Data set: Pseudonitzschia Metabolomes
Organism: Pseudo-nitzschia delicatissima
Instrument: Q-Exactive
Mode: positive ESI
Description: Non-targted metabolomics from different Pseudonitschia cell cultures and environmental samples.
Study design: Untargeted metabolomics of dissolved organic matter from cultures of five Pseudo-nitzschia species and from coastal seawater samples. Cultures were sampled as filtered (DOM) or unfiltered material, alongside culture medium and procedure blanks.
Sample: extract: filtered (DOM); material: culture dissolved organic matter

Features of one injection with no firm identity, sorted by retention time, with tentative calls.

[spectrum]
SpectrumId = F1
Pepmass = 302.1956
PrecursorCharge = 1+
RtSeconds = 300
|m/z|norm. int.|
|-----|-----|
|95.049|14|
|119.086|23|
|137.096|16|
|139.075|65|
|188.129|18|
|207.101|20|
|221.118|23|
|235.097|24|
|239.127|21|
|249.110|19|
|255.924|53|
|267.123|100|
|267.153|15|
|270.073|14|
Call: The ion is C15H28NO5+. This scan alone may not settle the call.

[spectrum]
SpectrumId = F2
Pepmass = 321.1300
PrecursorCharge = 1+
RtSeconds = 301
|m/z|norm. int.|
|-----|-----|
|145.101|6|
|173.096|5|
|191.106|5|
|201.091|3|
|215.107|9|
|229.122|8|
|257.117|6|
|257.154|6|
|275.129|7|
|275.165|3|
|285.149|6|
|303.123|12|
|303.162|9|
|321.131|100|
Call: By mass alone: 145.101 C11H13+.

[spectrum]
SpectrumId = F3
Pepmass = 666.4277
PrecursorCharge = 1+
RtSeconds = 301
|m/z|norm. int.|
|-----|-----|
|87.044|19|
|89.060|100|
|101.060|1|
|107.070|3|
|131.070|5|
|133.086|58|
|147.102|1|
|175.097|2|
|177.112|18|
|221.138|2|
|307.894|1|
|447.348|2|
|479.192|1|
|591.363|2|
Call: Likely formula C29H60O15 ([M+NH4]+, ion C29H64NO15+). Likely class: Organooxygen compounds.
Ranked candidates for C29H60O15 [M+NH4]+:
  16% COCCOCCOCCOCCOCCOCCOCCOCCOCCOCCOCCOCCOCCOCCO
  6% OCCOCCOCCOCCOCCOCCOCCCOCCOCCOCCOCCOCCOCCOCCO (in silico)
  78% not listed

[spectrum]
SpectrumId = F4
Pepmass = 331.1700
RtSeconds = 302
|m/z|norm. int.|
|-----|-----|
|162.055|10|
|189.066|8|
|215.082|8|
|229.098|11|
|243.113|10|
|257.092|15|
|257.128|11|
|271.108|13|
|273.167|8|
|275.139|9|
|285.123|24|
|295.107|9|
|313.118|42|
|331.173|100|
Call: Reads as calcium adduct ion (CaC17H27N2O2+).

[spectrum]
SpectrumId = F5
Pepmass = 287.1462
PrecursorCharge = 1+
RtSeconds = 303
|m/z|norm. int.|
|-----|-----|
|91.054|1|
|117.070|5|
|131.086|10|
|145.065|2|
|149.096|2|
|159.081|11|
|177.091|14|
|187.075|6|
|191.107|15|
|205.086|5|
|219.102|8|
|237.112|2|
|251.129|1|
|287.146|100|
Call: Likely formula C12H24O6 ([M+Na]+, ion C12H24NaO6+). Another ion of the same compound would help confirm this.

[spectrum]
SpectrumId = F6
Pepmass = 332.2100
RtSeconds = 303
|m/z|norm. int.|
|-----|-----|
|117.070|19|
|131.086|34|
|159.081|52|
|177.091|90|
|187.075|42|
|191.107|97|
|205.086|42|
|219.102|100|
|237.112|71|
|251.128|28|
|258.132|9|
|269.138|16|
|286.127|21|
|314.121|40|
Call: Candidate ion formulas, none certain: C16H31ClN3O2+ (score 0.09, explains 58%). By mass alone: 131.086 C10H11+, 117.070 C9H9+.

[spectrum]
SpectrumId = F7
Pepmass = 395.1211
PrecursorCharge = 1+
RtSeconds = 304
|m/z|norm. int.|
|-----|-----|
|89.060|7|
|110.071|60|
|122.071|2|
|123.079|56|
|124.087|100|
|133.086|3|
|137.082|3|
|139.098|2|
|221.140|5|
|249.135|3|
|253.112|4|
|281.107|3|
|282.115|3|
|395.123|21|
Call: Candidate ion formulas, none certain: C17H23N4O3S2+ (score 0.58, explains 95%). Top candidate: [M+H]+ of C17H22N4O3S2. By mass alone: 124.087 C6H10N3+, 110.071 C5H8N3+, 89.060 C4H9O2+. Commonly read as 110.071 (histidine immonium), though other structures fit.

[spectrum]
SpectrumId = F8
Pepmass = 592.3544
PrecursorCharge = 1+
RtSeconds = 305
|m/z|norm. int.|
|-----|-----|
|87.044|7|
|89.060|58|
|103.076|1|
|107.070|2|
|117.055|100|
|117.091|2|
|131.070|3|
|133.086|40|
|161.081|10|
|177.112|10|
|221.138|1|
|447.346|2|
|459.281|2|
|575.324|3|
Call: [M+NH4]+ of C25H50O14, probably COC(=O)COCCOCCOCCOCCOCCOCCOCCOCCOCCOCCOCCO. Likely class: Carboxylic acids and derivatives.
Ranked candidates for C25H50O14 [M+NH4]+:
  74% COC(=O)COCCOCCOCCOCCOCCOCCOCCOCCOCCOCCOCCO
  26% not listed
